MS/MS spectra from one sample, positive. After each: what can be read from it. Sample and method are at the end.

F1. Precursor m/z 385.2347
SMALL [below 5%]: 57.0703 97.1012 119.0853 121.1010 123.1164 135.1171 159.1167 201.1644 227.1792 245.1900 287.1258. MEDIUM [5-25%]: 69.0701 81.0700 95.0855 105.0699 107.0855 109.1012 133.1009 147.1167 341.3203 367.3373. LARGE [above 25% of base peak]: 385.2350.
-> Fragments: 105.0699 C8H9+, 95.0855 C7H11+, 81.0700 C6H9+, 69.0701 C5H9+. Likely formula C22H34O4 ([M+Na]+, ion C22H34NaO4+). Estimated probability 0.83. Observed at 6.9 min.
Ranked candidates for C22H34O4 [M+Na]+: Diheptyl phthalate, CCCCCCCOC(=O)c1ccccc1C(=O)OCCCCCCC, p=0.11; diheptyl benzene-1,4-dicarboxylate, CCCCCCCOC(=O)c1ccc(C(=O)OCCCCCCC)cc1, p=0.08; Diisoheptyl phthalate, CC(C)CCCCOC(=O)c1ccccc1C(=O)OCCCCC(C)C, p=0.04; other, p=0.77

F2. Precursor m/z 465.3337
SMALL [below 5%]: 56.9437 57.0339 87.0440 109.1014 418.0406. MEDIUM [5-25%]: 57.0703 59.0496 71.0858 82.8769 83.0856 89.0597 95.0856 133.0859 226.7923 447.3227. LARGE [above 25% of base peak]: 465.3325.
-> Mass differences fit H2O to 447.3227. Ion formula probably C26H45N2O5+. This scan alone may not settle the call. Estimated probability 0.65. Observed at 6.9 min.

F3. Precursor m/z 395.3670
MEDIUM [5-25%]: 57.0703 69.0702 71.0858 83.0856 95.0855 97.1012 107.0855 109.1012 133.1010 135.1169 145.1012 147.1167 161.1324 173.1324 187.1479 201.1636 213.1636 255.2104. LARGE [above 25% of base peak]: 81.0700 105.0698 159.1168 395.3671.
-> Peaks explained: 159.1168 C12H15+, 105.0698 C8H9+, 95.0855 C7H11+, 81.0700 C6H9+. Likely formula C29H50O2 ([M+H-2H2O]+, ion C29H47+). Class: Steroids and steroid derivatives. Estimated probability 0.86. Observed at 7.0 min.

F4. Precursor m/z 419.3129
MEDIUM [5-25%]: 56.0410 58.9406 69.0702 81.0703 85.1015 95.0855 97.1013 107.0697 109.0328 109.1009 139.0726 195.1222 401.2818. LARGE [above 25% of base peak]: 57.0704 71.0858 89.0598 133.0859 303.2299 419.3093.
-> By mass alone: 133.0859 C6H13O3+, 89.0598 C4H9O2+, 85.1015 C6H13+, 71.0858 C5H11+, 57.0704 C4H9+. Possible markers: 133.0859 (polyethylene glycol unit), 89.0598 (polyethylene glycol unit). Formula: undetermined. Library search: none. Observed at 7.0 min.

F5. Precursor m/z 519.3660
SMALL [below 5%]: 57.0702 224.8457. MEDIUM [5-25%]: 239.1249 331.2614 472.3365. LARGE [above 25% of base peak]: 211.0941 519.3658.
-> Ion formula probably C29H52NaO6+. This scan alone may not settle the call. Estimated probability 0.80. Observed at 7.0 min.

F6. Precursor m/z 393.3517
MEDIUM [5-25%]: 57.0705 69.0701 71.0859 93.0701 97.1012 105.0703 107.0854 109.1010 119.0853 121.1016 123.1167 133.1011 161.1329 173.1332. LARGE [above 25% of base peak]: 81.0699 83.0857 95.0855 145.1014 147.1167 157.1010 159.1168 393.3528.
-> Fragments: 157.1010 C12H13+, 81.0699 C6H9+. Ion formula probably C29H45+. Estimated probability 0.79. Observed at 7.1 min.

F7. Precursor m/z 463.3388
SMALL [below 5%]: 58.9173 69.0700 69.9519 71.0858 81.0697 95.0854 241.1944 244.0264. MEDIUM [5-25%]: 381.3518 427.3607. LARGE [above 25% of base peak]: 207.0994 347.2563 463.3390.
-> Ion formula probably C26H48NaO5+. Estimated probability 0.62. Observed at 7.1 min.

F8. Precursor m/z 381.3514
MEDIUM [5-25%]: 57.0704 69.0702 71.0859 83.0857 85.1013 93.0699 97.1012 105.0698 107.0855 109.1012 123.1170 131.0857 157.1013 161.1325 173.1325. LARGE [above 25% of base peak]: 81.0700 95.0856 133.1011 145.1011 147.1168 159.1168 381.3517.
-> Fragments: 159.1168 C12H15+, 145.1011 C11H13+, 133.1011 C10H13+, 81.0700 C6H9+. Likely formula C28H48O2 ([M+H-2H2O]+, ion C28H45+). Class: Steroids and steroid derivatives. Estimated probability 0.83. Observed at 7.1 min.

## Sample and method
Sample origin: Homo sapiens
Instrument: Q Exactive
Run details: material: skin swab; time: day 6; method: C18 reverse phase, positive ESI, Q Exactive; clinical group: Staphylococcus aureus device infection; extract: ethanol-water (1:1); treatment: bacteriophage therapy with antibiotics
Project: Bacteriophage
Accession: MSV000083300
